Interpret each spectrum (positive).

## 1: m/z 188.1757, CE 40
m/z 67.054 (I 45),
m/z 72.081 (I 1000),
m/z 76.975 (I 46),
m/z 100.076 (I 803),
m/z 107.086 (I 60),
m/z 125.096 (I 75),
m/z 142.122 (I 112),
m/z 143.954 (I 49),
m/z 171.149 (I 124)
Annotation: Tentatively N1-Acetylspermidine, CC(=O)NCCCNCCCCN or a related isomer (C9H21N3O, [M+H]+). Class: Carboximidic acids and derivatives. (p = 0.70). tR 13.9 min.
Peak formulas, by exact mass: 171.149 C9H19N2O+; 142.122 C8H16NO+; 100.076 C5H10NO+; 72.081 C4H10N+; 67.054 C5H7+
Ranked candidates for C9H21N3O [M+H]+: N1-Acetylspermidine, CC(=O)NCCCNCCCCN: 0.35; something else: 0.65

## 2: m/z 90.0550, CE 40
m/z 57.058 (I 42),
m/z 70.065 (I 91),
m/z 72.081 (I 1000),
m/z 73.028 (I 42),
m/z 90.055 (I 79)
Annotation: Tentative composition C3H8NO2+. Much of the strong signal is not assigned to this ion. tR 14.0 min.

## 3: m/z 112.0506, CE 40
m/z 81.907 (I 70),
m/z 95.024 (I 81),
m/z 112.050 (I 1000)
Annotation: Ion C4H6N3O+, likely [M+H]+ of C4H5N3O; structure open. This scan alone may not settle the call. (p = 0.85). tR 14.1 min.
Peak formulas, by exact mass: 112.050 precursor; 95.024 C4H3N2O+
Ranked candidates for C4H5N3O [M+H]+: Cytosine, N=c1ccnc(O)[nH]1: 0.25; something else: 0.75

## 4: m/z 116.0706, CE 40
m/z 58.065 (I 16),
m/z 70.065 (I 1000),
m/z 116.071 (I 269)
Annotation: Likely Proline, O=C(O)C1CCCN1 or a close isomer (C5H9NO2, [M+H]+). Class: Carboxylic acids and derivatives. (p = 0.84). tR 14.3 min.
Peak formulas, by exact mass: 116.071 precursor; 70.065 C4H8N+
Ranked candidates for C5H9NO2 [M+H]+: Proline, O=C(O)C1CCCN1: 0.49; something else: 0.51

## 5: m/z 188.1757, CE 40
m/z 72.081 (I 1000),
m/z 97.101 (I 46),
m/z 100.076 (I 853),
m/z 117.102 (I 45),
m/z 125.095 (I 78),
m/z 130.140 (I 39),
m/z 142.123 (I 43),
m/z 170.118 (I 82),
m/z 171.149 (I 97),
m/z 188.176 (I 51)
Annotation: Likely N1-Acetylspermidine, CC(=O)NCCCNCCCCN or a close isomer (C9H21N3O, [M+H]+). Class: Carboximidic acids and derivatives. (p = 0.70). tR 14.3 min.
Peak formulas, by exact mass: 188.176 precursor; 171.149 C9H19N2O+; 142.123 C8H16NO+; 117.102 C5H13N2O+; 100.076 C5H10NO+; 97.101 C7H13+; 72.081 C4H10N+
Ranked candidates for C9H21N3O [M+H]+: N1-Acetylspermidine, CC(=O)NCCCNCCCCN: 0.35; something else: 0.65

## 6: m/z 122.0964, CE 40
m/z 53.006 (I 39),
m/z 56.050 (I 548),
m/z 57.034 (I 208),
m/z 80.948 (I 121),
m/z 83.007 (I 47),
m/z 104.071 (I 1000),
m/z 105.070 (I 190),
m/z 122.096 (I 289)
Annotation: Composition C8H12N+; not identified further. The spectrum may be mixed. tR 14.3 min.

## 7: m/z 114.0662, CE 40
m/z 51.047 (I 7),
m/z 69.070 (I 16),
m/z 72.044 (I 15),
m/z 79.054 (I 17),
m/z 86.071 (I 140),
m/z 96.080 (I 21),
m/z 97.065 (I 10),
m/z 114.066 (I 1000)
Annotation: Tentatively Creatinine, CN1CC(=O)NC1=N or a related isomer (C4H7N3O, [M+H]+). Class: Carboxylic acids and derivatives. (p = 0.52). tR 14.4 min.
Peak formulas, by exact mass: 114.066 precursor; 86.071 C3H8N3+; 72.044 C3H6NO+
Ranked candidates: Creatinine, CN1CC(=O)NC1=N as [M+H]+: 0.37; Creatine, CN(CC(=O)O)C(=N)N as [M+H-H2O]+: 0.07; something else: 0.56

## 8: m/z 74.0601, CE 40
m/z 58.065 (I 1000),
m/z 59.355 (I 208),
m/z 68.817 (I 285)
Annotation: Composition C3H8NO+; not identified further. This scan alone may not settle the call. tR 14.4 min.

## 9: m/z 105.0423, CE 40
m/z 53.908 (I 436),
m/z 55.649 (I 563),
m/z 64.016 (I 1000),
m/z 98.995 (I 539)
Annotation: Tentative composition C4H6N2Na+. Much of the strong signal is not assigned to this ion. tR 14.4 min.

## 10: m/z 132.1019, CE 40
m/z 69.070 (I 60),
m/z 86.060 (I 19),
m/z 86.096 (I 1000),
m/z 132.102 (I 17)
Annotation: Tentatively Isoleucine, CCC(C)C(N)C(=O)O or a related isomer (C6H13NO2, [M+H]+). Class: Carboxylic acids and derivatives. (p = 0.53). tR 14.4 min.
Peak formulas, by exact mass: 132.102 precursor; 86.096 C5H12N+; 69.070 C5H9+
Ranked candidates for C6H13NO2 [M+H]+: Isoleucine, CCC(C)C(N)C(=O)O: 0.53; Leucine, CC(C)CC(N)C(=O)O: 0.09; Norleucine, CCCCC(N)C(=O)O: 0.03; something else: 0.35

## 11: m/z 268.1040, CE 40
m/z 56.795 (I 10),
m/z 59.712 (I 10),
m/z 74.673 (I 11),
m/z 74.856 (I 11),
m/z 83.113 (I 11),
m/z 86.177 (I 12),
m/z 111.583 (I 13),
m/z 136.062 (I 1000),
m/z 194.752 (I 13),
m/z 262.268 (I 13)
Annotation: Composition C10H14N5O4+; not identified further. (p = 0.94). tR 14.6 min.
Peak formulas, by exact mass: 136.062 C5H6N5+
Ranked candidates for C10H13N5O4 [M+H]+: 2-(hydroxymethyl)-5-(2-imino-1H-purin-9-yl)oxolane-3,4-diol, N=c1nc2c(c[nH]1)ncn2C1OC(CO)C(O)C1O: 0.19; Adenosine, Nc1ncnc2c1ncn2C1OC(CO)C(O)C1O: 0.07; Nc1nncc2c1ncn2C1OC(CO)C(O)C1O: 0.05; something else: 0.69

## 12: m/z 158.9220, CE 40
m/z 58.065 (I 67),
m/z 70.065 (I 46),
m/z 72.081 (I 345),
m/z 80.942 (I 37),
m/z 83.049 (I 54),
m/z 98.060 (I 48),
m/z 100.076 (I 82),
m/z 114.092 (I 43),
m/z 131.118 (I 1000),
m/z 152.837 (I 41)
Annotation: Unknown. tR 14.6 min.

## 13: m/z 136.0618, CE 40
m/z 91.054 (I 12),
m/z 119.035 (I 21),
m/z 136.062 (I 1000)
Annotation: Composition C5H6N5+; not identified further. (p = 1.00). tR 14.7 min.
Peak formulas, by exact mass: 136.062 precursor; 119.035 C5H3N4+

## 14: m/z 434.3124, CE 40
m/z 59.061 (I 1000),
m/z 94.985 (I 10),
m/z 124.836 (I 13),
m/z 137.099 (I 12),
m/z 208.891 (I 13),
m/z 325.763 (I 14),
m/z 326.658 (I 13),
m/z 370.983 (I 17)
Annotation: Candidate ion formulas, none certain: C23H40N5O3+, score 0.59. If right, neutral C23H39N5O3, [M+H]+. Fragments with one fitting formula: 59.061 C2H7N2+. tR 14.7 min.

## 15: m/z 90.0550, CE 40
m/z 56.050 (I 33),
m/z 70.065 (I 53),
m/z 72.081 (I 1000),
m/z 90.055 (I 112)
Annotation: Composition C3H8NO2+; not identified further. Much of the strong signal is not assigned to this ion. tR 14.8 min.

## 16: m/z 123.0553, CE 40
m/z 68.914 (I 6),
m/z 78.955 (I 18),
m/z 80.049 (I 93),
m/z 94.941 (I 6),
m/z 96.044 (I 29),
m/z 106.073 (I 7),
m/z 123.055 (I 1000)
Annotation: Likely Nicotinamide, NC(=O)c1cccnc1 or a close isomer (C6H6N2O, [M+H]+). Class: Pyridines and derivatives. (p = 0.74). tR 14.9 min.
Peak formulas, by exact mass: 123.055 precursor; 96.044 C5H6NO+; 80.049 C5H6N+
Ranked candidates for C6H6N2O [M+H]+: Nicotinamide, NC(=O)c1cccnc1: 0.46; something else: 0.54

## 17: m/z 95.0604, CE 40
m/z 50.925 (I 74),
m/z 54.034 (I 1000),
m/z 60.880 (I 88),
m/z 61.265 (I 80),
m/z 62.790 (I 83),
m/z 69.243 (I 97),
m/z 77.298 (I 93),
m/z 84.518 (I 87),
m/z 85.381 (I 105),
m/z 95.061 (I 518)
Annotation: Composition C5H7N2+; not identified further. This scan alone may not settle the call. (p = 0.97). tR 14.9 min.
Peak formulas, by exact mass: 95.061 precursor; 54.034 C3H4N+

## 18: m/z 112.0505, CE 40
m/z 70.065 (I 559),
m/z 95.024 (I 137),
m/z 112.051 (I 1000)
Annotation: Composition C4H6N3O+; not identified further. This scan alone may not settle the call. tR 14.9 min.

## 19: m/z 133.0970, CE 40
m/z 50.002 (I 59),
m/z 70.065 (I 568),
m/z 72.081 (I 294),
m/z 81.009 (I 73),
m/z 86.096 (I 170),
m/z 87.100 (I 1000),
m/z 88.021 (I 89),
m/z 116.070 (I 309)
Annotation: Composition C5H13N2O2+; not identified further. Class: Carboxylic acids and derivatives. (p = 1.00) The spectrum may be mixed. tR 15.0 min.
Peak formulas, by exact mass: 116.070 C5H10NO2+; 72.081 C4H10N+; 70.065 C4H8N+; 50.002 C3N+
Ranked candidates: Proline, O=C(O)C1CCCN1 as [M+NH4]+: 0.30; Ornithine, NCCCC(N)C(=O)O as [M+H]+: 0.25; 2-(1-aminoethylamino)propanoic acid, CC(N)NC(C)C(=O)O as [M+H]+: 0.07; 2-(2-aminoethylamino)propanoic acid, CC(NCCN)C(=O)O as [M+H]+: 0.03; something else: 0.35

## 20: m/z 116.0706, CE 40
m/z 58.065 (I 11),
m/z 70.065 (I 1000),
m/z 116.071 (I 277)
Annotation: Composition C5H10NO2+; not identified further. Class: Carboxylic acids and derivatives. May be an in-source fragment. (p = 1.00). tR 15.1 min.
Peak formulas, by exact mass: 116.071 precursor; 70.065 C4H8N+

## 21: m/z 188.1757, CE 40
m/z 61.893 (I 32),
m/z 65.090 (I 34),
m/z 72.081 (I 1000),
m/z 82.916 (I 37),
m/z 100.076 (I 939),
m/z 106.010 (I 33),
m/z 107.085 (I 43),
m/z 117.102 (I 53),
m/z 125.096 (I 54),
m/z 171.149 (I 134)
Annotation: Likely N1-Acetylspermidine, CC(=O)NCCCNCCCCN or a close isomer (C9H21N3O, [M+H]+). Class: Carboximidic acids and derivatives. (p = 0.71). tR 15.1 min.
Peak formulas, by exact mass: 171.149 C9H19N2O+; 117.102 C5H13N2O+; 100.076 C5H10NO+; 72.081 C4H10N+
Ranked candidates for C9H21N3O [M+H]+: N1-Acetylspermidine, CC(=O)NCCCNCCCCN: 0.35; something else: 0.65

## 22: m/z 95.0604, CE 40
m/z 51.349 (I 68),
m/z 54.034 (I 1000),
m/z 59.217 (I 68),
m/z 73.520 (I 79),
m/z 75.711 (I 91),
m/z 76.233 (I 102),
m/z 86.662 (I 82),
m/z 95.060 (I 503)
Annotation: Composition C5H7N2+; not identified further. This scan alone may not settle the call. (p = 0.97). tR 15.1 min.
Peak formulas, by exact mass: 95.060 precursor; 54.034 C3H4N+

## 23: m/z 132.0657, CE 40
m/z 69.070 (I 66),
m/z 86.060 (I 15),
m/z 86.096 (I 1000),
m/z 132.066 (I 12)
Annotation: Tentative composition C5H10NO3+. This spectrum alone may not be enough to confirm it. Much of the strong signal is not assigned to this ion. The spectrum may be mixed. tR 15.1 min.

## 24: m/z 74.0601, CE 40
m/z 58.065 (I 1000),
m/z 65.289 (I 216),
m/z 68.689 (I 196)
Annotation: Composition C3H8NO+; not identified further. This scan alone may not settle the call. tR 15.2 min.

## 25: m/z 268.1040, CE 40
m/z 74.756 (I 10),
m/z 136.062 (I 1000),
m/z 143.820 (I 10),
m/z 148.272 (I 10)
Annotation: Tentatively Adenosine, Nc1ncnc2c1ncn2C1OC(CO)C(O)C1O or a related isomer (C10H13N5O4, [M+H]+). (p = 0.54). tR 15.2 min.
Peak formulas, by exact mass: 136.062 C5H6N5+
Ranked candidates for C10H13N5O4 [M+H]+: 2-(hydroxymethyl)-5-(2-imino-1H-purin-9-yl)oxolane-3,4-diol, N=c1nc2c(c[nH]1)ncn2C1OC(CO)C(O)C1O: 0.26; Adenosine, Nc1ncnc2c1ncn2C1OC(CO)C(O)C1O: 0.07; Nc1nncc2c1ncn2C1OC(CO)C(O)C1O: 0.04; 2-(6-aminopurin-9-yl)oxane-3,4,5-triol, Nc1ncnc2c1ncn2C1OCC(O)C(O)C1O: 0.04; something else: 0.59

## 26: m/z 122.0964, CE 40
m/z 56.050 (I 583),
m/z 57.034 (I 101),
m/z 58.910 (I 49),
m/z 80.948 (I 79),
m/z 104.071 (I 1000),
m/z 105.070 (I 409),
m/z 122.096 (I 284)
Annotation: Composition C8H12N+; not identified further. The spectrum may be mixed. tR 15.3 min.

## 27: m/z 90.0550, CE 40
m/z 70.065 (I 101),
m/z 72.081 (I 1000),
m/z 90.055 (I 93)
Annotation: Composition C3H8NO2+; not identified further. Much of the strong signal is not assigned to this ion. tR 15.4 min.

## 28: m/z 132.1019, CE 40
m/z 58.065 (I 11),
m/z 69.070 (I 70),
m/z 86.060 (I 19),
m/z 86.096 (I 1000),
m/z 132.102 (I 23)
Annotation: Tentatively Isoleucine, CCC(C)C(N)C(=O)O or a related isomer (C6H13NO2, [M+H]+). Class: Carboxylic acids and derivatives. (p = 0.53). tR 15.4 min.
Peak formulas, by exact mass: 132.102 precursor; 86.096 C5H12N+; 69.070 C5H9+
Ranked candidates for C6H13NO2 [M+H]+: Isoleucine, CCC(C)C(N)C(=O)O: 0.53; Leucine, CC(C)CC(N)C(=O)O: 0.09; Norleucine, CCCCC(N)C(=O)O: 0.03; something else: 0.35

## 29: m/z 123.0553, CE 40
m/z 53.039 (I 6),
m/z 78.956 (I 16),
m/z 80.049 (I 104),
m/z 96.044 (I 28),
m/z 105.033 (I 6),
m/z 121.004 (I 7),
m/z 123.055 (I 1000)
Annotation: [M+H]+ of C6H6N2O; best candidate, uncertain: Nicotinamide, NC(=O)c1cccnc1. (p = 0.61). tR 15.5 min.
Peak formulas, by exact mass: 123.055 precursor; 96.044 C5H6NO+; 80.049 C5H6N+; 53.039 C4H5+
Ranked candidates for C6H6N2O [M+H]+: Nicotinamide, NC(=O)c1cccnc1: 0.61; Isonicotinamide, NC(=O)c1ccncc1: 0.16; something else: 0.23

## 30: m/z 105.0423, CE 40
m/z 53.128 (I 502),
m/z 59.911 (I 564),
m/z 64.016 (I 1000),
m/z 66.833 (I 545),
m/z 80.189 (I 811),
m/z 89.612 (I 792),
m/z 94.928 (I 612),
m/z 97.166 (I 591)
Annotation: Tentative composition C4H6N2Na+. Much of the strong signal is not assigned to this ion. tR 15.5 min.

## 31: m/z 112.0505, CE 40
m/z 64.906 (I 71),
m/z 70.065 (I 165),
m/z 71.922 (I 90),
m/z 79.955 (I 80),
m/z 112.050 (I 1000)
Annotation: Tentative composition C4H6N3O+. tR 15.5 min.

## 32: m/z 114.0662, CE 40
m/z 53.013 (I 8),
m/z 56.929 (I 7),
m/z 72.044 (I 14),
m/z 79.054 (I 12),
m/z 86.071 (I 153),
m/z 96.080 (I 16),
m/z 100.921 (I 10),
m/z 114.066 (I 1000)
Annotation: Tentatively Creatinine, CN1CC(=O)NC1=N or a related isomer (C4H7N3O, [M+H]+). Class: Carboxylic acids and derivatives. (p = 0.52). tR 15.6 min.
Peak formulas, by exact mass: 114.066 precursor; 86.071 C3H8N3+; 72.044 C3H6NO+; 53.013 C2HN2+
Ranked candidates: Creatinine, CN1CC(=O)NC1=N as [M+H]+: 0.37; Creatine, CN(CC(=O)O)C(=N)N as [M+H-H2O]+: 0.07; something else: 0.56

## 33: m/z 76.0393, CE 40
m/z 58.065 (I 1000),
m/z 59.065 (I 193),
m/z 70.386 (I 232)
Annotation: Tentative composition C2H6NO2+. Much of the strong signal is not assigned to this ion. tR 15.6 min.

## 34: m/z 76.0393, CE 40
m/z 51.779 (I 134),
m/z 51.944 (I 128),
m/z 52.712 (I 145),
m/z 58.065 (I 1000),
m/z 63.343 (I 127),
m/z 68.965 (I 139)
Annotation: Tentative composition C2H6NO2+. Much of the strong signal is not assigned to this ion. tR 15.8 min.

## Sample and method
Sample origin: Homo sapiens
Mass spectrometer: Thermo Q Exactive Plus Orbitrap
Sample: material: peripheral blood myeloid cells; clinical group: glioblastoma; treatment: PBMC; chromatography: HILIC; Water''s Xbridge amide (100 x 3mm, 3.5 um)
Title: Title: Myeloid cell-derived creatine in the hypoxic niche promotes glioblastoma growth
